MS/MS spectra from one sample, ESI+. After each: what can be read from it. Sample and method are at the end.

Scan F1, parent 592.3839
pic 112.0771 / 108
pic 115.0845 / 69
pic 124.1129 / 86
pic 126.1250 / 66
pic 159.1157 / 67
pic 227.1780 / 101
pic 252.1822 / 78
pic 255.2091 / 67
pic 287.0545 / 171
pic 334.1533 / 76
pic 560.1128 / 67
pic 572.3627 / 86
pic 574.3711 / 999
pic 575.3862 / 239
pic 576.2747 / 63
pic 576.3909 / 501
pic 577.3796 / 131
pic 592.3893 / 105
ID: Ion formula probably C33H54NO8+. This scan alone may not settle the call. Retention time: 1.5 min.

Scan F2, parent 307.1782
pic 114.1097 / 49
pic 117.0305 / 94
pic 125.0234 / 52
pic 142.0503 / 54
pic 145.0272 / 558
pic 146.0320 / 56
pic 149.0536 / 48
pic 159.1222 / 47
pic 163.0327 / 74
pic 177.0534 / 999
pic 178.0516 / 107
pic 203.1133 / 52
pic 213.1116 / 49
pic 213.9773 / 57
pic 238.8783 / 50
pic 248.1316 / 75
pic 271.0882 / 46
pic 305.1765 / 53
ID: [M+H]+ of C15H22N4O3; a weak lead is Feruloyl agmatine, COc1cc(C=CC(=O)NCCCCNC(=N)N)ccc1O or something close to it. This scan alone may not settle the call. Estimated probability 0.60. Retention time: 0.6 min.
Assigned peaks: 117.0305 C3H5N2O3+; 125.0234 C6H5O3+; 142.0503 C6H8NO3+; 177.0534 C8H7N3O2+•; 203.1133 C7H15N4O3+
Structure candidates for C15H22N4O3 [M+H]+, most likely first: 36% Feruloyl agmatine, COc1cc(C=CC(=O)NCCCCNC(=N)N)ccc1O; 3% COc1cc(C=CC(=O)NC(N)=NCCCCN)ccc1O; 61% other

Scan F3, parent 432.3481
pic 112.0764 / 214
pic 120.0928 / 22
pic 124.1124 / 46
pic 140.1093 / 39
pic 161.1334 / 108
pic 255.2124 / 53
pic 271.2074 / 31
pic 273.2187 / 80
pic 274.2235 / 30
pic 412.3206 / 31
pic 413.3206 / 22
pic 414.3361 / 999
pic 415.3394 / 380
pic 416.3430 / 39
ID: [M+H]+ of C27H45NO3; a weak lead is CC1CNC2C(C)C3C(CC4C5CCC6CC(O)CCC6(C)C5CCC43C)OC2(O)C1 or something close to it. Class: Steroids and steroid derivatives. Estimated probability 0.51. Retention time: 1.6 min.
Assigned peaks: 112.0764 C6H10NO+; 124.1124 C8H14N+; 161.1334 C12H17+; 414.3361 C27H44NO2+ loss of H2O
Structure candidates for C27H45NO3 [M+H]+, most likely first: 19% CC1CNC2C(C)C3C(CC4C5CCC6CC(O)CCC6(C)C5CCC43C)OC2(O)C1; 6% CC1CNC2(CC1O)OC1CC3C4CCC5CC(O)CCC5(C)C4CCC3(C)C1C2C; 3% Peimine, CC1CCC2N(C1)CC1C3CC4C(CC(O)C5CC(O)CCC54C)C3CCC1C2(C)O; 72% other

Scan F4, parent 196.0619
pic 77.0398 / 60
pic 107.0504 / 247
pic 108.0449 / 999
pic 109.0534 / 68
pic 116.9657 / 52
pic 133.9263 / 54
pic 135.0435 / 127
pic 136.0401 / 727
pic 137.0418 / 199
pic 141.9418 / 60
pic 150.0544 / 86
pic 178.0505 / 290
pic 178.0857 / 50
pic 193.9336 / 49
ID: [M+H]+ of C9H9NO4, probably N-Acetyl Mesalazine, CC(=O)Nc1ccc(O)c(C(=O)O)c1. Estimated probability 0.82. Retention time: 0.7 min.
Assigned peaks: 108.0449 C6H6NO+ loss of C3H4O3; 135.0435 C8H7O2+ loss of CH3NO2; 136.0401 C7H6NO2+ loss of C2H4O2; 150.0544 C8H8NO2+ loss of CH2O2; 178.0505 C9H8NO3+ loss of H2O
Structure candidates for C9H9NO4 [M+H]+, most likely first: 82% N-Acetyl Mesalazine, CC(=O)Nc1ccc(O)c(C(=O)O)c1; 18% other

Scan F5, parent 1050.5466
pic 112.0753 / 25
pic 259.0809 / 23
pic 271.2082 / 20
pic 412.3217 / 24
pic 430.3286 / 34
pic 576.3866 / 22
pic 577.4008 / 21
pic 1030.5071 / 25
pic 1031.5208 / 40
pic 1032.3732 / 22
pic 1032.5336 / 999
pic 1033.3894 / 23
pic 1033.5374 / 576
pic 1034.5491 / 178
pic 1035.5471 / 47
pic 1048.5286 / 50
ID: Ion C50H84NO22+, likely [M+H]+ of C50H83NO22; structure open. This scan alone may not settle the call. Estimated probability 0.72. Retention time: 1.6 min.
Assigned peaks: 1032.5336 C50H82NO21+ loss of H2O
Structure candidates for C50H83NO22 [M+H]+, most likely first: 13% Lycoperoside H, CC1CNC2C(C)C3C(CC4C5CCC6CC(OC7OC(CO)C(OC8OC(CO)C(O)C(OC9OCC(O)C(O)C9O)C8OC8OC(CO)C(O)C(O)C8O)C(O)C7O)CCC6(C)C5CCC43C)OC2(O)C1; 11% CC1CNC2(OC3CC4C5CCC6CC(OC7OC(CO)C(OC8OC(CO)C(O)C(OC9OCC(O)C(O)C9O)C8OC8OC(CO)C(O)C(O)C8O)C(O)C7O)CCC6(C)C5CCC4(C)C3C2C)C(O)C1 (in silico); 76% other

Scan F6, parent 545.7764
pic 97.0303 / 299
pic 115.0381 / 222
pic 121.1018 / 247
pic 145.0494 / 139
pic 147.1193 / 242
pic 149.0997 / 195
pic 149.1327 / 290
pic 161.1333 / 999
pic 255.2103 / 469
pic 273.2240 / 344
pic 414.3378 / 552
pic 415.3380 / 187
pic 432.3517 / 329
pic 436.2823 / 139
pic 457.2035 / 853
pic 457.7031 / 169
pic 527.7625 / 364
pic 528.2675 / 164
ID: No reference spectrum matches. No formula scored well. Neutral losses: H2O to 527.7625. Low-mass fragments fit 161.1333 C12H17+, 149.1327 C11H17+, 121.1018 C9H13+. Retention time: 1.8 min.

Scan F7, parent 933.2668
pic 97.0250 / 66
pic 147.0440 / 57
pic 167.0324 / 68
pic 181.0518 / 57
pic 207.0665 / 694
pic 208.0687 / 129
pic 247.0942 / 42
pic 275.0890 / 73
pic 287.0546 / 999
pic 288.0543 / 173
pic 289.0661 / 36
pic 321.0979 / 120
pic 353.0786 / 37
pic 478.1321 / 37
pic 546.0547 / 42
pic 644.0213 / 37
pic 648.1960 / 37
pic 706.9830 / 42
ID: Ion formula C43H49O23+; adduct and structure open. Class: Flavonoids. This scan alone may not settle the call. Estimated probability 0.96. Retention time: 2.1 min.
Assigned peaks: 147.0440 C9H7O2+; 287.0546 C15H11O6+; 321.0979 C16H17O7+

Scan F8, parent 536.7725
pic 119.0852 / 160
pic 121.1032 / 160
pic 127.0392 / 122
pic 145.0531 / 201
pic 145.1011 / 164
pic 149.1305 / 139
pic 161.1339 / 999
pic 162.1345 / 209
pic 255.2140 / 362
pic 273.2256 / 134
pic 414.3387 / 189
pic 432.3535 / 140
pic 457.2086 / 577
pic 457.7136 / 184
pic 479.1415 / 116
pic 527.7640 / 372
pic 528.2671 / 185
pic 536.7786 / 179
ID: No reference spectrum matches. No formula scored well. Low-mass fragments fit 145.1011 C11H13+, 127.0392 C6H7O3+, 119.0852 C9H11+. Retention time: 2.0 min.

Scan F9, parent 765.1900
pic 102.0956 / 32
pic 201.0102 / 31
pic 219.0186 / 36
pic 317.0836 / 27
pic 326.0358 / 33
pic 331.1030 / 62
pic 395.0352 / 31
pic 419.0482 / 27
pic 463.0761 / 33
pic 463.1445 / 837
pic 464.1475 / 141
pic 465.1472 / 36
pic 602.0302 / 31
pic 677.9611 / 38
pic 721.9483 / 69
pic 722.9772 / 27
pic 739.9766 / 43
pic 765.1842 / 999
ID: Ion formula probably C32H38NaO20+. Estimated probability 0.56. Retention time: 0.7 min.
Assigned peaks: 331.1030 C14H19O9+; 765.1842 C32H38NaO20+ (precursor)
Structure candidates for C32H38O20 [M+Na]+, most likely first: 8% Quercetin 3-O-xylosyl-rutinoside, CC1OC(OCC2OC(Oc3c(-c4ccc(O)c(O)c4)oc4cc(O)cc(O)c4c3=O)C(O)C(O)C2O)C(O)C(OC2OC(CO)C(O)C2O)C1O; 7% Helicianeoide B, CC1OC(Oc2c(-c3ccc(O)c(O)c3)oc3cc(O)cc(O)c3c2=O)C(OC2OC(COC3OCC(O)C(O)C3O)C(O)C(O)C2O)C(O)C1O; 6% CC1OC(OCC2OC(Oc3c(-c4ccc(O)c(O)c4)oc4cc(O)cc(O)c4c3=O)C(OC3OCC(O)(CO)C3O)C(O)C2O)C(O)C(O)C1O; 4% CC1OC(OCC2OC(Oc3c(-c4ccc(O)c(O)c4)oc4cc(O)cc(O)c4c3=O)C(O)C(OC3OCC(O)C(O)C3O)C2O)C(O)C(O)C1O; 75% other

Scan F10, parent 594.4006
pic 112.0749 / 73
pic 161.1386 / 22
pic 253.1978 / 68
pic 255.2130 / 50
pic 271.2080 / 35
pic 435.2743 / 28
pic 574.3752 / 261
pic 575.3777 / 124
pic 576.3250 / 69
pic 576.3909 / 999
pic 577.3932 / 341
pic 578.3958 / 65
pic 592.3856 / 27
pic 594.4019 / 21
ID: Ion C33H56NO8+, likely [M+H]+ of C33H55NO8; structure open. Class: Steroids and steroid derivatives. This scan alone may not settle the call. Estimated probability 0.87. Retention time: 1.6 min.
Assigned peaks: 112.0749 C6H10NO+; 576.3909 C33H54NO7+ loss of H2O; 594.4019 C33H56NO8+ (precursor)
Structure candidates for C33H55NO8 [M+H]+, most likely first: 16% CC1CNC2(OC3CC4C5CCC6CC(OC7OC(CO)C(O)C(O)C7O)CCC6(C)C5CCC4(C)C3C2C)C(O)C1 (in silico); 84% other

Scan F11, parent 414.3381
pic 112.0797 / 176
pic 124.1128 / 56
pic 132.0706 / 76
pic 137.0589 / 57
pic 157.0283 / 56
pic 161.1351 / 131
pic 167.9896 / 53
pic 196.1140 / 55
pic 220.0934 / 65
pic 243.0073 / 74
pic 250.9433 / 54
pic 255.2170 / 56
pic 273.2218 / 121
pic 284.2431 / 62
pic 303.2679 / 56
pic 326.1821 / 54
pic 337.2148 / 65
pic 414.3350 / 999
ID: Ion formula probably C27H44NO2+. Retention time: 1.7 min.

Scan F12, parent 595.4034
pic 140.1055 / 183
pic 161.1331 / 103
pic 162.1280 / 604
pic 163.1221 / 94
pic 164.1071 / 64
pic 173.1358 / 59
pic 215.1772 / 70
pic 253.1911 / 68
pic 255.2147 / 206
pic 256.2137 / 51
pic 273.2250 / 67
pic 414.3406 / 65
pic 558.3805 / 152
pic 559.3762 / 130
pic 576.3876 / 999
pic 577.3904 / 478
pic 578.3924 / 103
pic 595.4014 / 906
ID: Ion formula probably C33H56NO8+. The selected precursor is its M+1 isotope peak. Estimated probability 0.52. Retention time: 2.1 min.

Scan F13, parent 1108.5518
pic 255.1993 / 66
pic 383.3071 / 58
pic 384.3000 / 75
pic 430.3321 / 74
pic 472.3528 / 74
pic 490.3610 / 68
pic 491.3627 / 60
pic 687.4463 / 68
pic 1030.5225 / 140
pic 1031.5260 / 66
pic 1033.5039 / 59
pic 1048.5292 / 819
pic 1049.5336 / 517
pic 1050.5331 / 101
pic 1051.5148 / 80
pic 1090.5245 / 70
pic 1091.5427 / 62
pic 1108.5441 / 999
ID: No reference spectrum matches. No formula scored well. Neutral losses: C2H4O2 to 1048.5292. Retention time: 2.2 min.

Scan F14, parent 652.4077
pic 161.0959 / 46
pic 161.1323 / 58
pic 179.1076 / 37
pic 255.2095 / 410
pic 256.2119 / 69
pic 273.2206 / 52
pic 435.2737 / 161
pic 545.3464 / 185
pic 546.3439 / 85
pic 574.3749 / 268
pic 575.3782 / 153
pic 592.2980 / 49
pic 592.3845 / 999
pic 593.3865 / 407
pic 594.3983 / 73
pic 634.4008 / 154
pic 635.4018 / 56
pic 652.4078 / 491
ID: Ion C35H58NO10+, likely [M+H]+ of C35H57NO10; structure open. Estimated probability 0.86. Retention time: 2.2 min.
Assigned peaks: 161.0959 C11H13O+; 161.1323 C12H17+; 273.2206 C19H29O+; 435.2737 C25H39O6+; 545.3464 C32H49O7+; 546.3439 C31H48NO7+; 574.3749 C33H52NO7+ loss of C2H6O3; 575.3782 C30H55O10+ loss of C5H3N; 592.3845 C33H54NO8+ loss of C2H4O2; 594.3983 C33H56NO8+ loss of C2H2O2; 652.4078 C35H58NO10+ (precursor)
Structure candidates for C35H57NO10 [M+H]+, most likely first: 21% CC(=O)OC1CC(CO)CNC12OC1CC3C4CCC5CC(OC6OC(CO)C(O)C(O)C6O)CCC5(C)C4CCC3(C)C1C2C (in silico); 79% other

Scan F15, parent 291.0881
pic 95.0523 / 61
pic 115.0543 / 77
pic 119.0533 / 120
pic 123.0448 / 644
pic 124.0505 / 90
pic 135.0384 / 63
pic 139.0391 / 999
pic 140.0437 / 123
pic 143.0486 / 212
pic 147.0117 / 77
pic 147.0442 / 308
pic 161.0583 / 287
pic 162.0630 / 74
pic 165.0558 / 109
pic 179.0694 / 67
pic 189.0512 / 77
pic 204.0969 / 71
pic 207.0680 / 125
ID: Tentatively epicatechin, Oc1cc(O)c2c(c1)OC(c1ccc(O)c(O)c1)C(O)C2 (C15H14O6, [M+H]+). This scan alone may not settle the call. Estimated probability 0.54. Retention time: 0.7 min.
Assigned peaks: 115.0543 C9H7+; 123.0448 C7H7O2+; 139.0391 C7H7O3+; 143.0486 C10H7O+; 147.0442 C9H7O2+
Structure candidates for C15H14O6 [M+H]+, most likely first: 54% epicatechin, Oc1cc(O)c2c(c1)OC(c1ccc(O)c(O)c1)C(O)C2; 22% 3`,4,4`,5,7-Pentahydroxyflavan, Oc1cc(O)c2c(c1)OC(c1ccc(O)c(O)c1)CC2O; 24% other

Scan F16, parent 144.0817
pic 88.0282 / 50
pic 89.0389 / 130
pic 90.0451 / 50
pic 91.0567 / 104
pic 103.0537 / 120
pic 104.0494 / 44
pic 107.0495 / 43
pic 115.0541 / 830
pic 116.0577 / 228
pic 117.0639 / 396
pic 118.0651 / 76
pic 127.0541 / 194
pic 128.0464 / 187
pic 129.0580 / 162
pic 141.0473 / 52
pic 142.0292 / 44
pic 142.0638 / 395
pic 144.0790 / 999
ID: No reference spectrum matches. No formula scored well. Neutral losses: NH3 to 127.0541. Low-mass fragments fit 127.0541 C10H7+, 115.0541 C9H7+, 104.0494 C7H6N+, 103.0537 C8H7+, 89.0389 C7H5+. Retention time: 0.6 min.

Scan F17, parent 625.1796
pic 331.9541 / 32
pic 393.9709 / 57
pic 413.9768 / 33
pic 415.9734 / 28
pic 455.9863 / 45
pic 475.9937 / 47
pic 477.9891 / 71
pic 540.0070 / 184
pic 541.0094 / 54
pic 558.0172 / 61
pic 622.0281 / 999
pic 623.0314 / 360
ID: Ion formula C28H33O16+; adduct and structure open. Much of the strong signal is not assigned to this ion. Retention time: 1.5 min.

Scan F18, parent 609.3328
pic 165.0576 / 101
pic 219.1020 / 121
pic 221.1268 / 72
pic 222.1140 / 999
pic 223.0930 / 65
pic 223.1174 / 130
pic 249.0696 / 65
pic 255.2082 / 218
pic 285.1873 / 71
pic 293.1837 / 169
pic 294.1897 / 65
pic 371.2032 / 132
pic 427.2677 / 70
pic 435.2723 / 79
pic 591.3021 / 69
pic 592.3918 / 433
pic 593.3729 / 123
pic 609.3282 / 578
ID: Ion formula probably C33H45N4O7+. This scan alone may not settle the call. Retention time: 1.9 min.

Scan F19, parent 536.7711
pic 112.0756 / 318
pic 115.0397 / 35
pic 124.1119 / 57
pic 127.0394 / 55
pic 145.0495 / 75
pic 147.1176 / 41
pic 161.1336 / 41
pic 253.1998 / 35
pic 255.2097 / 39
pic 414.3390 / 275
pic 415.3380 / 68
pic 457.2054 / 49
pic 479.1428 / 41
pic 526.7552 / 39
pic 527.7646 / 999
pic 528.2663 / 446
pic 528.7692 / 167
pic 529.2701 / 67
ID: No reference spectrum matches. No formula scored well. Low-mass fragments fit 127.0394 C6H7O3+, 124.1119 C8H14N+. Retention time: 1.6 min.

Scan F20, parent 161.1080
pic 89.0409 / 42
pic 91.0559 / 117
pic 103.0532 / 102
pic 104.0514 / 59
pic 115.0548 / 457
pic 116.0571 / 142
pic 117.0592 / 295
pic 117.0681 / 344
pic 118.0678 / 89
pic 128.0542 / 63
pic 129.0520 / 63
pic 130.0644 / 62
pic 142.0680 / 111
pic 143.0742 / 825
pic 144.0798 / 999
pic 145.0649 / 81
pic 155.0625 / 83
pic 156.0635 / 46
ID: Ion formula C10H13N2+; adduct and structure open. Another ion of the same compound would help confirm this. Retention time: 0.7 min.

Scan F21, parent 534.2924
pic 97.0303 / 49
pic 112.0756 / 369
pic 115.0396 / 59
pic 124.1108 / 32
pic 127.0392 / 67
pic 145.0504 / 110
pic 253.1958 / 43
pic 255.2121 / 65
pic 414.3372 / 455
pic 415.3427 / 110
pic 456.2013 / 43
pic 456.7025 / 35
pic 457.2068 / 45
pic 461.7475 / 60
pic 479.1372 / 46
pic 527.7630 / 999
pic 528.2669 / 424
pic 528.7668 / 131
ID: Ion formula probably C25H44NO11+. Much of the strong signal is not assigned to this ion. Retention time: 1.6 min.

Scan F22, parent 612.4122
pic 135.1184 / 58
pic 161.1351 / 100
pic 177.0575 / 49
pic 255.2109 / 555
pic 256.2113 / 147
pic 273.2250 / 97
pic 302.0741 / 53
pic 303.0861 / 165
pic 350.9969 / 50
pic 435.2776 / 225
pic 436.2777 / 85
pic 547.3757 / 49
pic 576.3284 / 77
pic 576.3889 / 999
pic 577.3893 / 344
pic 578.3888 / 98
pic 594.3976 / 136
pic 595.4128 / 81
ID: Ion formula probably C33H58NO9+. Another ion of the same compound would help confirm this. Estimated probability 0.89. Retention time: 1.8 min.
Assigned peaks: 255.2109 C19H27+; 303.0861 C16H15O6+; 576.3889 C33H54NO7+ loss of 2 H2O; 594.3976 C33H56NO8+ loss of H2O

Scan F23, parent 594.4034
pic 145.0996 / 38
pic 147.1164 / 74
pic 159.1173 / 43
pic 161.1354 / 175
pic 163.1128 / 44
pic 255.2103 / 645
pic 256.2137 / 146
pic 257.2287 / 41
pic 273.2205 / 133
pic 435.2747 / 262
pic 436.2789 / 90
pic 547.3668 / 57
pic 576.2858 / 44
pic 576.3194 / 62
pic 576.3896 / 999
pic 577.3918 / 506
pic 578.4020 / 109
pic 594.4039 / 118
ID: Ion formula probably C33H56NO8+. This scan alone may not settle the call. Estimated probability 0.90. Retention time: 1.2 min.
Assigned peaks: 147.1164 C11H15+; 159.1173 C12H15+; 163.1128 C11H15O+; 255.2103 C19H27+; 273.2205 C19H29O+; 435.2747 C25H39O6+; 576.3896 C33H54NO7+ loss of H2O; 594.4039 C33H56NO8+ (precursor)

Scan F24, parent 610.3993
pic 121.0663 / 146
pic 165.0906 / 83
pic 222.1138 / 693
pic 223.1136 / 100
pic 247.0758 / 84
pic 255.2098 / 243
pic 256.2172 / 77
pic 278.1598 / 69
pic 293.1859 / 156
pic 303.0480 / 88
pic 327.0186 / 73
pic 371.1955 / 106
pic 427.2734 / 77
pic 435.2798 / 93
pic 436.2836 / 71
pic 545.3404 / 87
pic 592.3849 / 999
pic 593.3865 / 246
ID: Ion C33H56NO9+, likely [M+H]+ of C33H55NO9; structure open. Class: Steroids and steroid derivatives. This scan alone may not settle the call. Estimated probability 0.83. Retention time: 1.9 min.
Assigned peaks: 165.0906 C10H13O2+; 222.1138 C12H16NO3+; 247.0758 C17H11O2+; 255.2098 C19H27+; 278.1598 C12H24NO6+; 371.1955 C18H29NO7+•; 592.3849 C33H54NO8+ loss of H2O
Structure candidates for C33H55NO9 [M+H]+, most likely first: 15% CC1C2C(CC3C4CCC5CC(OC6OC(CO)C(O)C(O)C6O)CCC5(C)C4CCC32C)OC12NCC(CO)CC2O (in silico); 85% other

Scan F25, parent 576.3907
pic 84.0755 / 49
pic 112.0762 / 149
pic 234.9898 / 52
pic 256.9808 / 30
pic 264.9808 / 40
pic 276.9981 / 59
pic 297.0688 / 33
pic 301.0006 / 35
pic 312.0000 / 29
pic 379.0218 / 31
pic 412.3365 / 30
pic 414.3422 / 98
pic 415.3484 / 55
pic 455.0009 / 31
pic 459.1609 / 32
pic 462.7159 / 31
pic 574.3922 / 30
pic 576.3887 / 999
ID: Ion formula probably C33H54NO7+. This scan alone may not settle the call. Retention time: 1.6 min.

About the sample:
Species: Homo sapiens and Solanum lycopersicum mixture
Mass spectrometer: maXis
Extract: 70/30 methanol/water, SPE Oasis HLB
Material: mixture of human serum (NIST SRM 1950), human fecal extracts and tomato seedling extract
Serum percent: 0
Data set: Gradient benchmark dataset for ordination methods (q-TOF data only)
